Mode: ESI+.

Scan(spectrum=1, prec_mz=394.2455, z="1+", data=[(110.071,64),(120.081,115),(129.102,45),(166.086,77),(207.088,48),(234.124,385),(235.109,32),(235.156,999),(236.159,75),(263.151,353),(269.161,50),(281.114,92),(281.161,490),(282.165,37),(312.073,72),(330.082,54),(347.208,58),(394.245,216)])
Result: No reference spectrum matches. Candidate ion formulas, none certain: C19H32N5O4+ (score 0.81, explains 76%). If right, neutral C19H31N5O4, [M+H]+. Assuming C19H32N5O4+: main product ions: 347.208 C18H27N4O3+, 281.161 C13H21N4O3+, 269.161 C12H21N4O3+, 263.151 C13H19N4O2+, 235.156 C12H19N4O+, 234.124 C12H16N3O2+, 207.088 C9H11N4O2+, 166.086 C9H12NO2+, 129.102 C6H13N2O+, 120.081 C8H10N+, 110.071 C5H8N3+. tR 147 s.

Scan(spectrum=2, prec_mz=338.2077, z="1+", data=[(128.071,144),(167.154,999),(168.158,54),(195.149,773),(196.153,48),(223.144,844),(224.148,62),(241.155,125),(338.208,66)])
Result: C17H28N3O4+; most likely C17H27N3O4 as [M+H]+. No structure assigned. tR 150 s.
Annotated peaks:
- 338.208 = C17H28N3O4+ (precursor)
- 241.155 = C12H21N2O3+ loss of C5H7NO
- 223.144 = C12H19N2O2+ loss of C5H9NO2
- 195.149 = C11H19N2O+ loss of C6H9NO3
- 167.154 = C10H19N2+ loss of C7H9NO4
- 128.071 = C6H10NO2+

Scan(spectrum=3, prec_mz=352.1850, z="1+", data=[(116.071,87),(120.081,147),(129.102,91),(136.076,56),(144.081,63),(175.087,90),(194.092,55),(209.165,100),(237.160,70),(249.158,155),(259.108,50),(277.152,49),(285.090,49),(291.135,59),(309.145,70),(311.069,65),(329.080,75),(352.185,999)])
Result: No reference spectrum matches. Formula: undetermined. Losses from the precursor: C2H5NO2 to 277.152. Low-mass fragments fit 144.081 C10H10N+, 136.076 C8H10NO+, 129.102 C6H13N2O+, 120.081 C8H10N+, 116.071 C5H10NO2+. tR 146 s.

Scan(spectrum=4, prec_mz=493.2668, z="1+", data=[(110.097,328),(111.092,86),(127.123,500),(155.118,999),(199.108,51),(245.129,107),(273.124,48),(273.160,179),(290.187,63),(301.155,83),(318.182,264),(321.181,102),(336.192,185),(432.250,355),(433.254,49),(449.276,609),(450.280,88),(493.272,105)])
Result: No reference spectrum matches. Candidate ion formulas, none certain: C24H37N4O7+ (score 0.11, explains 94%). Losses from the precursor: CO2 to 449.276. Low-mass fragments fit 155.118 C8H15N2O+, 127.123 C7H15N2+, 111.092 C6H11N2+, 110.097 C7H12N+. tR 152 s.

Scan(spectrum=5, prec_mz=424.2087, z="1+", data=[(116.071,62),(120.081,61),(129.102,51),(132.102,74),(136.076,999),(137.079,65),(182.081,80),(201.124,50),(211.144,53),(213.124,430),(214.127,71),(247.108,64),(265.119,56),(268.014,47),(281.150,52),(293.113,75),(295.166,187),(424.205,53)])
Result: [M+H]+ of C20H29N3O7; a weak lead is Glu-Tyr-Leu, CC(C)CC(NC(=O)C(Cc1ccc(O)cc1)NC(=O)C(N)CCC(=O)O)C(=O)O or something close to it. tR 149 s.
Annotated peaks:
- 424.205 = C20H30N3O7+ (precursor)
- 295.166 = C15H23N2O4+ loss of C5H7NO3
- 293.113 = C14H17N2O5+ loss of C6H13NO2
- 281.150 = C14H21N2O4+ loss of C6H9NO3
- 265.119 = C13H17N2O4+ loss of C7H13NO3
- 247.108 = C13H15N2O3+ loss of C7H15NO4
- 213.124 = C10H17N2O3+
- 211.144 = C11H19N2O2+
- 201.124 = C9H17N2O3+
- 182.081 = C9H12NO3+
- 136.076 = C8H10NO+
- 132.102 = C6H14NO2+
- 129.102 = C6H13N2O+
- 120.081 = C8H10N+
- 116.071 = C5H10NO2+

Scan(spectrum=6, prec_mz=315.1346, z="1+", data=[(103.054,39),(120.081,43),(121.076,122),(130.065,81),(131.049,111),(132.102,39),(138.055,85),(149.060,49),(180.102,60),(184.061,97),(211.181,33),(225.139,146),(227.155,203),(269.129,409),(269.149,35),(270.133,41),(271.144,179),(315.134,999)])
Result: C17H19N2O4+; most likely C17H18N2O4 as [M+H]+. No structure assigned. tR 153 s.
Annotated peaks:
- 315.134 = C17H19N2O4+ (precursor)
- 271.144 = C16H19N2O2+ loss of CO2
- 269.129 = C16H17N2O2+ loss of CH2O2
- 227.155 = C15H19N2+ loss of C2O4
- 225.139 = C15H17N2+ loss of C2H2O4
- 184.061 = C8H10NO4+ loss of C9H9N
- 180.102 = C10H14NO2+ loss of C7H5NO2
- 149.060 = C9H9O2+ loss of C8H10N2O2
- 138.055 = C7H8NO2+ loss of C10H11NO2
- 131.049 = C9H7O+ loss of C8H12N2O3
- 130.065 = C9H8N+ loss of C8H11NO4
- 121.076 = C7H9N2+ loss of C10H10O4
- 120.081 = C8H10N+ loss of C9H9NO4
- 103.054 = C8H7+

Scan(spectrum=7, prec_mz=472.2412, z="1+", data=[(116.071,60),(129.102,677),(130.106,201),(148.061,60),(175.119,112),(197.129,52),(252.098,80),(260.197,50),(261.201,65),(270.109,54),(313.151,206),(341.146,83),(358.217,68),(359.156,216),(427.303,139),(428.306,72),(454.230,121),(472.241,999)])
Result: Tentative composition C20H34N5O8+. A better scan would help confirm this. tR 152 s.
Annotated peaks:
- 472.241 = C20H34N5O8+ (precursor)
- 454.230 = C20H32N5O7+ loss of H2O
- 359.156 = C14H23N4O7+ loss of C6H11NO
- 341.146 = C14H21N4O6+ loss of C6H13NO2
- 313.151 = C13H21N4O5+ loss of C7H13NO3
- 270.109 = C11H16N3O5+
- 260.197 = C12H26N3O3+
- 252.098 = C11H14N3O4+
- 197.129 = C10H17N2O2+
- 175.119 = C6H15N4O2+
- 148.061 = C5H10NO4+
- 129.102 = C6H13N2O+
- 116.071 = C5H10NO2+

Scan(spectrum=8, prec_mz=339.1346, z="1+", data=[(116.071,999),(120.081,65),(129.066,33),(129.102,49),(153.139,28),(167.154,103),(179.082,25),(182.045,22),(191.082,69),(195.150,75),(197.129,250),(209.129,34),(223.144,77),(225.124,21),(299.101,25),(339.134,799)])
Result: Tentative composition C19H19N2O4+. A better scan would help confirm this. tR 156 s.
Annotated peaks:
- 339.134 = C19H19N2O4+ (precursor)
- 191.082 = C10H11N2O2+ loss of C9H8O2
- 120.081 = C8H10N+
- 116.071 = C5H10NO2+

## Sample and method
Organism: Mucilaginibacter sp. OK098
Instrument: Q Exactive
Sample metadata: extract: methanol-water (1:1); strain: Mucilaginibacter sp. OK098; method: C18 reverse phase, positive mode, Q Exactive; material: culture supernatant; medium: R2A
Study: Populus trees 153 microbial isolates
